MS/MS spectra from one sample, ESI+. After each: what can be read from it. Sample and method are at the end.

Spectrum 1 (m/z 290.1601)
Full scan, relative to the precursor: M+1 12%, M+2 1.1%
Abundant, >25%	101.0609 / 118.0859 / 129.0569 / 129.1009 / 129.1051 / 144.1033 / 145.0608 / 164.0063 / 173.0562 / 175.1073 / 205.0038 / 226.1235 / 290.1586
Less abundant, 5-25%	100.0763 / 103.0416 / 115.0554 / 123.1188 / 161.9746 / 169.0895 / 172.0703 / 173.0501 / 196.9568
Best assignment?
Mass differences fit C6H10O4 to 144.1033. Best ion formula, uncertain: C13H24NO6+. A better scan would help confirm this. Much of the strong signal is not assigned to this ion. Retention time: 1.7 min. CE 15.

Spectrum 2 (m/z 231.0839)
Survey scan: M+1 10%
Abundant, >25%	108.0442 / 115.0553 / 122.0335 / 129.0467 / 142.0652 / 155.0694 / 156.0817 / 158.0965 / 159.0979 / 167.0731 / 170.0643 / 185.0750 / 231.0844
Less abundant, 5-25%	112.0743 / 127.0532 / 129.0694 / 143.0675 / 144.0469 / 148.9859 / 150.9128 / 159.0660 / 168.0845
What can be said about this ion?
Small ions: 158.0965 C11H12N+, 156.0817 C11H10N+, 115.0553 C9H7+. Formula: undetermined. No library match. Retention time: 1.7 min. CE 15.

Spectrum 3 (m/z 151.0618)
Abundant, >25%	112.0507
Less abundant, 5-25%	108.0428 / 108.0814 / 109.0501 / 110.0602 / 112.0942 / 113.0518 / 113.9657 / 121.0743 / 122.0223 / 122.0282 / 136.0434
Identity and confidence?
Ion C6H7N4O+, likely [M+H]+ of C6H6N4O; structure open. A better scan would help confirm this. Confidence 0.70. Retention time: 1.8 min. CE 15.

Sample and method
Mass spectrometer: Waters SYNAPT G2-S
